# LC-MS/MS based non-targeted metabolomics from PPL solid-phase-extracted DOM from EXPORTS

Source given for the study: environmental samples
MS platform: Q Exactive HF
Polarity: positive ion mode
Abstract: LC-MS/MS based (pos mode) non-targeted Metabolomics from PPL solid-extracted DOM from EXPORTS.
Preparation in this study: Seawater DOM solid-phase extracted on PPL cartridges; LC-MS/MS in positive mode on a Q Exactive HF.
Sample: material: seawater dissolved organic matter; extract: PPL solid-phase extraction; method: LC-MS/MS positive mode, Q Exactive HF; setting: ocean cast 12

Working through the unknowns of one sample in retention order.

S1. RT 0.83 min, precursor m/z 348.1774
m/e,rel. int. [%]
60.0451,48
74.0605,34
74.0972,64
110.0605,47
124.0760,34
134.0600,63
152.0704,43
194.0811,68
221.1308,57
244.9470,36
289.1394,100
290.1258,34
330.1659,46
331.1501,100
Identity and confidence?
Best ion formula, uncertain: C14H26N3O7+. This scan alone may not settle the call.

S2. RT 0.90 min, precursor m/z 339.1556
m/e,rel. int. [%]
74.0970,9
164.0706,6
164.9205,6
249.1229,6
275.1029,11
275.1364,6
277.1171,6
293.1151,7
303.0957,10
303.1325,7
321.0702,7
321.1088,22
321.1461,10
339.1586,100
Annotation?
Losses from the precursor: H2O to 321.1461, C2H6O to 293.1151. By mass alone: 74.0970 C4H12N+.

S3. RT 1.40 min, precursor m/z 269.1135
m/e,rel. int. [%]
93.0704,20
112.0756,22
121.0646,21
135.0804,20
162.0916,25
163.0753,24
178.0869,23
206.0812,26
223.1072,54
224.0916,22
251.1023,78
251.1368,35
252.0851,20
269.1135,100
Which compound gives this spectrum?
Composition C12H17N2O5+; not identified further.
Peak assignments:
- 269.1135 = C12H17N2O5+ precursor
- 206.0812 = C11H12NO3+ loss of CH5NO2
- 178.0869 = C10H12NO2+ loss of C2H5NO3
- 163.0753 = C10H11O2+ loss of C2H6N2O3
- 162.0916 = C10H12NO+ loss of C2H5NO4
- 135.0804 = C9H11O+ loss of C3H6N2O4
- 121.0646 = C8H9O+ loss of C4H8N2O4
- 112.0756 = C6H10NO+ loss of C6H7NO4
- 93.0704 = C7H9+ loss of C5H8N2O5

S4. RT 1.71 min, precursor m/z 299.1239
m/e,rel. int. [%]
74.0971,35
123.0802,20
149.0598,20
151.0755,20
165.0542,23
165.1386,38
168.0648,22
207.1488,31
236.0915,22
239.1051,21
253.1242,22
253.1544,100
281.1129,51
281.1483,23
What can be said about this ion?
Best ion formula, uncertain: C13H19N2O6+.
Peak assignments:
- 165.1386 = C10H17N2+ loss of C3H2O6
- 165.0542 = C9H9O3+ loss of C4H10N2O3
- 151.0755 = C9H11O2+ loss of C4H8N2O4
- 149.0598 = C9H9O2+ loss of C4H10N2O4
- 123.0802 = C8H11O+ loss of C5H8N2O5
- 74.0971 = C4H12N+

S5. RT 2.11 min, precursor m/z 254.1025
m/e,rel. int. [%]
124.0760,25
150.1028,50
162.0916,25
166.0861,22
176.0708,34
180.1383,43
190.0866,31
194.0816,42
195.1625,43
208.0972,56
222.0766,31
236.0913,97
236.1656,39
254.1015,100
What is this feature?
Composition C12H16NO5+; not identified further.

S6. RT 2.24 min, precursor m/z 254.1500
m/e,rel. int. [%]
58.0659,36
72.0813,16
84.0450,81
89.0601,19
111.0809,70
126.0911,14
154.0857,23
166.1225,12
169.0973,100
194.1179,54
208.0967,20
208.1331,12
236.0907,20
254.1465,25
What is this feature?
Best ion formula, uncertain: C12H20N3O3+. This spectrum alone may not be enough to confirm it.
Peak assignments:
- 208.0967 = C11H14NO3+ loss of CH6N2
- 194.1179 = C11H16NO2+ loss of CH4N2O
- 169.0973 = C8H13N2O2+ loss of C4H7NO
- 166.1225 = C10H16NO+ loss of C2H4N2O2
- 126.0911 = C7H12NO+ loss of C5H8N2O2
- 111.0809 = C7H11O+ loss of C5H9N3O2
- 84.0450 = C4H6NO+ loss of C8H14N2O2
- 72.0813 = C4H10N+ loss of C8H10N2O3
- 58.0659 = C3H8N+ loss of C9H12N2O3

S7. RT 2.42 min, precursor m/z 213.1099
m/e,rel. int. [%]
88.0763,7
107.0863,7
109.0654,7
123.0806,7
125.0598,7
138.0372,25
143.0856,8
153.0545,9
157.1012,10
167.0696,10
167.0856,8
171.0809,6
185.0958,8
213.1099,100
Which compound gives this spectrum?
Losses from the precursor: C2H6O to 167.0696. By mass alone: 88.0763 C4H10NO+.

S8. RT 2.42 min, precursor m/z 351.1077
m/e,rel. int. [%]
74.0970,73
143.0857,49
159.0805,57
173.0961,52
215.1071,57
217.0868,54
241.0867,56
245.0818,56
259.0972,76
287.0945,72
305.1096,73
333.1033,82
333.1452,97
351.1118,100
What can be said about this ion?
Ion C17H19O8+, likely [M+H]+ of C17H18O8; structure open.
Peak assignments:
- 351.1118 = C17H19O8+ precursor
- 259.0972 = C15H15O4+ loss of C2H4O4
- 245.0818 = C14H13O4+ loss of C3H6O4
- 241.0867 = C15H13O3+ loss of C2H6O5
- 217.0868 = C13H13O3+ loss of C4H6O5
- 215.1071 = C14H15O2+ loss of C3H4O6
- 173.0961 = C12H13O+ loss of C5H6O7
- 159.0805 = C11H11O+ loss of C6H8O7
- 143.0857 = C11H11+

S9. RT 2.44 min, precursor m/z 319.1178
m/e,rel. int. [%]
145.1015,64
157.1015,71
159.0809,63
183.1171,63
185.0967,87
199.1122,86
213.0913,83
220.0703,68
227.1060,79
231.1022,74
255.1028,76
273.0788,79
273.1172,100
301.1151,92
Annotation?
Best ion formula, uncertain: C17H19O6+.
Peak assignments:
- 255.1028 = C16H15O3+ loss of CH2O2 + H2O
- 231.1022 = C14H15O3+ loss of C3H4O3
- 213.0913 = C14H13O2+ loss of C3H6O4
- 199.1122 = C14H15O+ loss of C3H4O5
- 185.0967 = C13H13O+ loss of C4H6O5
- 183.1171 = C14H15+ loss of C3H4O6
- 159.0809 = C11H11O+ loss of C6H8O5
- 157.1015 = C12H13+ loss of C5H6O6
- 145.1015 = C11H13+ loss of C6H6O6

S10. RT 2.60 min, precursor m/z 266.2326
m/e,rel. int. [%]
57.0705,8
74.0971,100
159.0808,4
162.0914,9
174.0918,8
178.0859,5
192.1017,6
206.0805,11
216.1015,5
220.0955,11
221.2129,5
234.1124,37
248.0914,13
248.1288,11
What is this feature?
Best ion formula, uncertain: C13H32NO4+. This spectrum alone may not be enough to confirm it.
Peak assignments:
- 57.0705 = C4H9+

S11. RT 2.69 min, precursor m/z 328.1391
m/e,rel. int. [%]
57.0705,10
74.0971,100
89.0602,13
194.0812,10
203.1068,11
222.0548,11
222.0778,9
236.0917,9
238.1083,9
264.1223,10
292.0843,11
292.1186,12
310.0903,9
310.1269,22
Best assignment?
Best ion formula, uncertain: C15H22NO7+.
Peak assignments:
- 292.1186 = C15H18NO5+ loss of 2 H2O
- 238.1083 = C12H16NO4+ loss of C3H6O3
- 236.0917 = C12H14NO4+ loss of C3H8O3
- 222.0778 = C11H12NO4+ loss of C4H10O3
- 203.1068 = C13H15O2+ loss of C2H7NO5
- 194.0812 = C10H12NO3+ loss of C5H10O4
- 89.0602 = C4H9O2+
- 74.0971 = C4H12N+
- 57.0705 = C4H9+

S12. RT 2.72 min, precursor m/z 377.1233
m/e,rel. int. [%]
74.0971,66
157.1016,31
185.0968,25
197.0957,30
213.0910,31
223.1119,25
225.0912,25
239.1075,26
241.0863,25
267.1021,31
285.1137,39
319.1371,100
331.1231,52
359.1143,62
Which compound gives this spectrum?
Losses from the precursor: H2O to 359.1143. By mass alone: 157.1016 C12H13+, 74.0971 C4H12N+.

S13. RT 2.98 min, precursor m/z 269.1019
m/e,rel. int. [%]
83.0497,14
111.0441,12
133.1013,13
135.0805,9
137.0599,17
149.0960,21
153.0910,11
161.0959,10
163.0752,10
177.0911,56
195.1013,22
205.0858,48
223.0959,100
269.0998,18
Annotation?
Ion C13H17O6+, likely [M+H]+ of C13H16O6; structure open.
Peak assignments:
- 269.0998 = C13H17O6+ precursor
- 205.0858 = C12H13O3+ loss of CH2O2 + H2O
- 195.1013 = C11H15O3+ loss of C2H2O3
- 177.0911 = C11H13O2+ loss of C2H4O4
- 163.0752 = C10H11O2+ loss of C3H6O4
- 161.0959 = C11H13O+ loss of C2H4O5
- 153.0910 = C9H13O2+ loss of C4H4O4
- 149.0960 = C10H13O+ loss of C3H4O5
- 137.0599 = C8H9O2+ loss of C5H8O4
- 135.0805 = C9H11O+ loss of C4H6O5
- 133.1013 = C10H13+ loss of C3H4O6
- 111.0441 = C6H7O2+ loss of C7H10O4
- 83.0497 = C5H7O+ loss of C8H10O5

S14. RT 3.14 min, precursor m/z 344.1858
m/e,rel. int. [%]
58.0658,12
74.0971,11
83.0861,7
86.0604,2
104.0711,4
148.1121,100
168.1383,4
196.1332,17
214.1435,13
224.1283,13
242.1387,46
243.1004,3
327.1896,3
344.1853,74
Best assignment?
By mass alone: 83.0861 C6H11+, 74.0971 C4H12N+, 58.0658 C3H8N+.

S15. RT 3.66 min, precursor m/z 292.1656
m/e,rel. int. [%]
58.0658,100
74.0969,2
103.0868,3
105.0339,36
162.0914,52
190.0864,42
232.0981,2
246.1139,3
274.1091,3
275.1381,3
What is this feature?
Best ion formula, uncertain: C15H22N3O3+.
Peak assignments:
- 190.0864 = C11H12NO2+ loss of C4H10N2O
- 162.0914 = C10H12NO+ loss of C5H10N2O2
- 105.0339 = C7H5O+ loss of C8H17N3O2
- 58.0658 = C3H8N+

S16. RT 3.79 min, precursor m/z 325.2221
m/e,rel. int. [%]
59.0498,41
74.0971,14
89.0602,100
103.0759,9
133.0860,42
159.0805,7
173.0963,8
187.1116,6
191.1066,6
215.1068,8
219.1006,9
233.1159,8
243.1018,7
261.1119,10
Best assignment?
Ion C15H33O7+, likely [M+H]+ of C15H32O7; structure open.
Peak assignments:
- 173.0963 = C12H13O+ loss of C3H20O6
- 159.0805 = C11H11O+ loss of C4H22O6
- 133.0860 = C6H13O3+ loss of C9H20O4
- 103.0759 = C5H11O2+
- 89.0602 = C4H9O2+
- 59.0498 = C3H7O+

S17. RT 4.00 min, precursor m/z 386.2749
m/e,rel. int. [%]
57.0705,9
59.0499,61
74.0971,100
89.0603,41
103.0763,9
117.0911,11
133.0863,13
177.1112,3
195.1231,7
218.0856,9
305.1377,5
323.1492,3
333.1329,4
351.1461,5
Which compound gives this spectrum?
Best ion formula, uncertain: C17H40NO8+.
Peak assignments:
- 195.1231 = C8H19O5+ loss of C9H21NO3
- 133.0863 = C6H13O3+
- 117.0911 = C6H13O2+
- 103.0763 = C5H11O2+
- 89.0603 = C4H9O2+
- 59.0499 = C3H7O+
- 57.0705 = C4H9+

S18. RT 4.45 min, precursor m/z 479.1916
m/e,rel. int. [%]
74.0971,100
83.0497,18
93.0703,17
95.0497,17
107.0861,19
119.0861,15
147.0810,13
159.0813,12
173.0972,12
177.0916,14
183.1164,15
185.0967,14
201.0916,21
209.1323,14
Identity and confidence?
By mass alone: 119.0861 C9H11+, 107.0861 C8H11+, 95.0497 C6H7O+, 93.0703 C7H9+, 83.0497 C5H7O+, 74.0971 C4H12N+.

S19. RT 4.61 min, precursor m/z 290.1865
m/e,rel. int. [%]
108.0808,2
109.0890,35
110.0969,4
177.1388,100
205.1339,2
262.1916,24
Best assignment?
Best ion formula, uncertain: C16H24N3O2+.
Peak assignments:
- 262.1916 = C15H24N3O+ loss of CO
- 177.1388 = C11H17N2+ loss of C5H7NO2

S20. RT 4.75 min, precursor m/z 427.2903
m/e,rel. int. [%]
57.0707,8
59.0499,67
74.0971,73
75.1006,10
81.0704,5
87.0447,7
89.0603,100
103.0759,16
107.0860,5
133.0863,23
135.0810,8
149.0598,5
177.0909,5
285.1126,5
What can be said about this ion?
By mass alone: 135.0810 C9H11O+, 133.0863 C6H13O3+, 103.0759 C5H11O2+, 89.0603 C4H9O2+, 87.0447 C4H7O2+, 74.0971 C4H12N+. Often a marker: 133.0863 (polyethylene glycol unit), 89.0603 (polyethylene glycol unit); isomers are possible.

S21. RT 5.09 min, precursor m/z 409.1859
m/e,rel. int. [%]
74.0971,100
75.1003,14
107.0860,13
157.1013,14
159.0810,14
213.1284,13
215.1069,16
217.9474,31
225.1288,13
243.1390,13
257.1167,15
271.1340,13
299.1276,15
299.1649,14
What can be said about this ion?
Best ion formula, uncertain: C21H29O8+.
Peak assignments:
- 299.1649 = C19H23O3+ loss of C2H6O5
- 271.1340 = C17H19O3+ loss of C4H10O5
- 243.1390 = C16H19O2+ loss of C5H10O6
- 225.1288 = C16H17O+ loss of C5H12O7
- 215.1069 = C14H15O2+ loss of C7H14O6
- 213.1284 = C15H17O+ loss of C6H12O7
- 159.0810 = C11H11O+
- 157.1013 = C12H13+
- 107.0860 = C8H11+

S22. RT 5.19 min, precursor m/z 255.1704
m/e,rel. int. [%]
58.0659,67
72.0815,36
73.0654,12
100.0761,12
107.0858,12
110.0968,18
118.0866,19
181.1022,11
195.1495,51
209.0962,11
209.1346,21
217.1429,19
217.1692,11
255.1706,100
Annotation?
Ion C13H23N2O3+, likely [M+H]+ of C13H22N2O3; structure open.
Peak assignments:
- 255.1706 = C13H23N2O3+ precursor
- 195.1495 = C11H19N2O+ loss of C2H4O2
- 118.0866 = C5H12NO2+ loss of C8H11NO
- 110.0968 = C7H12N+ loss of C6H11NO3
- 107.0858 = C8H11+ loss of C5H12N2O3
- 100.0761 = C5H10NO+ loss of C8H13NO2
- 73.0654 = C4H9O+ loss of C9H14N2O2
- 72.0815 = C4H10N+ loss of C9H13NO3
- 58.0659 = C3H8N+ loss of C10H15NO3

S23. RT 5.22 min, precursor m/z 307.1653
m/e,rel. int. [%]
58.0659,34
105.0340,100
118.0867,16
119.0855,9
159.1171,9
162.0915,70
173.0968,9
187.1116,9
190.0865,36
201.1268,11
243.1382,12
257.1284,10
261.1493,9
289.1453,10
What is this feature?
Ion C16H23N2O4+, likely [M+H]+ of C16H22N2O4; structure open.
Peak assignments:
- 257.1284 = C15H17N2O2+ loss of CH6O2
- 190.0865 = C11H12NO2+ loss of C5H11NO2
- 187.1116 = C13H15O+ loss of C3H8N2O3
- 173.0968 = C12H13O+ loss of C4H10N2O3
- 162.0915 = C10H12NO+ loss of C6H11NO3
- 159.1171 = C12H15+ loss of C4H8N2O4
- 119.0855 = C9H11+ loss of C7H12N2O4
- 118.0867 = C5H12NO2+ loss of C11H11NO2
- 105.0340 = C7H5O+
- 58.0659 = C3H8N+

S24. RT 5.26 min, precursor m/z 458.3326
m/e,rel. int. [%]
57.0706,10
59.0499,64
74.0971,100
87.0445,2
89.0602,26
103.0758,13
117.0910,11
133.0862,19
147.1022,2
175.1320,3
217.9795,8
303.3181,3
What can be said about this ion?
Best ion formula, uncertain: C21H48NO9+.
Peak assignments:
- 133.0862 = C6H13O3+
- 117.0910 = C6H13O2+
- 103.0758 = C5H11O2+
- 89.0602 = C4H9O2+
- 59.0499 = C3H7O+
- 57.0706 = C4H9+

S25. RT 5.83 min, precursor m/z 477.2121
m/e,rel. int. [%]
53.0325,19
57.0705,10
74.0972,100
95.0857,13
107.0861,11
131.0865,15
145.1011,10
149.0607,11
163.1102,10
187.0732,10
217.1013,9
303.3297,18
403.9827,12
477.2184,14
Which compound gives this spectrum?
By mass alone: 131.0865 C10H11+, 107.0861 C8H11+, 95.0857 C7H11+, 57.0705 C4H9+.

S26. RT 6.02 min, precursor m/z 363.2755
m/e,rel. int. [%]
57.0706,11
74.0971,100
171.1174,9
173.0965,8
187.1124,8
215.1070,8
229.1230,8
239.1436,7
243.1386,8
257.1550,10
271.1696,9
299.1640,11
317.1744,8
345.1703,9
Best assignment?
By mass alone: 74.0971 C4H12N+. Ranked ion formulas (unconfirmed): C20H35N4O2+ (score 0.27, explains 54%).

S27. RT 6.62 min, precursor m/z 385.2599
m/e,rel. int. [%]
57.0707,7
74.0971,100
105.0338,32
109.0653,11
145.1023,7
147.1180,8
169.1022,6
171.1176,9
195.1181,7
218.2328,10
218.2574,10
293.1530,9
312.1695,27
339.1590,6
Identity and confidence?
By mass alone: 171.1176 C13H15+, 169.1022 C13H13+, 109.0653 C7H9O+, 74.0971 C4H12N+. Ranked ion formulas (unconfirmed): C22H33N4O2+ (score 0.24, explains 52%).

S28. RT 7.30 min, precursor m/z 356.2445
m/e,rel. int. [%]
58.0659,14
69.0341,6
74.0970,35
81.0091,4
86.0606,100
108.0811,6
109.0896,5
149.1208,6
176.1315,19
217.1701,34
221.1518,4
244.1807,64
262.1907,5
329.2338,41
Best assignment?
Losses from the precursor: HCN to 329.2338. By mass alone: 108.0811 C7H10N+, 86.0606 C4H8NO+, 74.0970 C4H12N+, 69.0341 C4H5O+.

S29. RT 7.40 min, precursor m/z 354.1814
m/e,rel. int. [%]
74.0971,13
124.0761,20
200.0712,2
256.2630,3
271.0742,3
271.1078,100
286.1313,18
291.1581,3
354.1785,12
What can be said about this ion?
By mass alone: 124.0761 C7H10NO+, 74.0971 C4H12N+.
